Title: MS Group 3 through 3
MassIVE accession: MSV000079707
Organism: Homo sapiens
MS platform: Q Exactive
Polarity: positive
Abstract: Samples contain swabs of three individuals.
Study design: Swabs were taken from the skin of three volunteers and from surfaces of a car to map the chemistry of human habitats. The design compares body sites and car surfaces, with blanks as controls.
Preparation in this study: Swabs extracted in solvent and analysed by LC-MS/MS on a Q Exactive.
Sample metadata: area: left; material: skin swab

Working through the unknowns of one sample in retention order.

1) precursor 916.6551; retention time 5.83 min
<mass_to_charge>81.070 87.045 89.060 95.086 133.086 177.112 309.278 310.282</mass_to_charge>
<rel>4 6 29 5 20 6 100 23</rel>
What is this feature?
Likely CCCCCCCCC=CCCCCCCCC(=O)OCCOCCOCCOCCOCCOCCOCCOCCOCCOCCOCCOCCOCCOCCO or a close isomer (C46H90O16, [M+NH4]+). (p = 0.72).
Candidates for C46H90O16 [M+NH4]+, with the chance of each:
- CCCCCCCCC=CCCCCCCCC(=O)OCCOCCOCCOCCOCCOCCOCCOCCOCCOCCOCCOCCOCCOCCO, p=0.72
- something else, p=0.28

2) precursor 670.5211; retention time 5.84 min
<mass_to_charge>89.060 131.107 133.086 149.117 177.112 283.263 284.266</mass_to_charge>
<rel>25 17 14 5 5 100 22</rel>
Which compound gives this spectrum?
Small ions: 133.086 C6H13O3+, 131.107 C7H15O2+, 89.060 C4H9O2+. Often a marker: 89.060 (polyethylene glycol unit); isomers are possible. No formula scored well. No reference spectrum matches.

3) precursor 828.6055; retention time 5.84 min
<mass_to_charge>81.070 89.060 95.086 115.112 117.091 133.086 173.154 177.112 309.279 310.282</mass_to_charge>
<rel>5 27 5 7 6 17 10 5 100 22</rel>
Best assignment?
Main product ions: 309.279 C20H37O2+, 89.060 C4H9O2+. Tentatively CCCCCCCCC=CCCCCCCCC(=O)OCCOCCOCCOCCOCCOCCOCCOCCOCCOCCOCCOCCO or a related isomer (C42H82O14, [M+NH4]+). (p = 0.66).
Candidates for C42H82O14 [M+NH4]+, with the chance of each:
- CCCCCCCCC=CCCCCCCCC(=O)OCCOCCOCCOCCOCCOCCOCCOCCOCCOCCOCCOCCO, p=0.66
- something else, p=0.34

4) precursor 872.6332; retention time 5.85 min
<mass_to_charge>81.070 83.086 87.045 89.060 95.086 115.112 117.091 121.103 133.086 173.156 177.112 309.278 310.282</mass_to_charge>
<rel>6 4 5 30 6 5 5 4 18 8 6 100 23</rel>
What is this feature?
Likely formula C44H86O15 ([M+NH4]+, ion C44H90NO15+). (p = 0.89).
Candidates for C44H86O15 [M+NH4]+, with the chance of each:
- CCCCCCCCC=CCCCCCCCC(=O)OCCOCCOCCOCCOCCOCCOCCOCCOCCOCCOCCOCCOCCO (in silico), p=0.20
- something else, p=0.80

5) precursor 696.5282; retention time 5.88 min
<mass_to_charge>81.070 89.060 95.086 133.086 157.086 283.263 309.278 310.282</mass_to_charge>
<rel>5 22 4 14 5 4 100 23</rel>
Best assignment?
Assigned ions: 309.278 C20H37O2+, 133.086 C6H13O3+, 89.060 C4H9O2+. Tentatively CCCCCCCCC=CCCCCCCCC(=O)OCCOCCOCCOCCOCCOCCOCCOCCOCCO or a related isomer (C36H70O11, [M+NH4]+). Class: Fatty Acyls. (p = 0.63).
Candidates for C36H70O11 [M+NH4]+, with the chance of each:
- CCCCCCCCC=CCCCCCCCC(=O)OCCOCCOCCOCCOCCOCCOCCOCCOCCO, p=0.63
- something else, p=0.37

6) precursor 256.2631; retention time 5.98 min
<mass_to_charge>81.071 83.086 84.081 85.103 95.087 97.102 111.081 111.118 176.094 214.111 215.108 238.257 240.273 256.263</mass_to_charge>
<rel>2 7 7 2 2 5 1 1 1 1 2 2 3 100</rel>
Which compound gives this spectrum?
Composition C16H34NO+; not identified further. This scan alone may not settle the call. (p = 0.93)

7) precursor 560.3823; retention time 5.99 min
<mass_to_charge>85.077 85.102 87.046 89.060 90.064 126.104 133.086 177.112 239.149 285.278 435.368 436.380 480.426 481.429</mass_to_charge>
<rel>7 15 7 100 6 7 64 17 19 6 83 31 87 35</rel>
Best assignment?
Neutral losses: SO3 to 480.426. Small ions: 133.086 C6H13O3+, 89.060 C4H9O2+, 85.102 C6H13+. Often a marker: 133.086 (polyethylene glycol unit), 89.060 (polyethylene glycol unit); isomers are possible. No formula scored well. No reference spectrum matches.

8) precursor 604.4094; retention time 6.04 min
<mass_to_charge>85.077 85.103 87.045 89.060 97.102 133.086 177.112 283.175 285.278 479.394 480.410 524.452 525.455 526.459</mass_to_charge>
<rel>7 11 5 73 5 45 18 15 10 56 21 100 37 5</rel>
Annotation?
Neutral losses: SO3 to 524.452. Best ion formula, uncertain: C28H62NO10S+. The call may need more than this one scan. (p = 0.52).
Candidates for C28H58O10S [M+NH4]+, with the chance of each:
- CCCCCCCCCCCCCCCCOCCOCCOCCOCCOCCOCCOS(=O)(=O)O, p=0.30
- something else, p=0.70
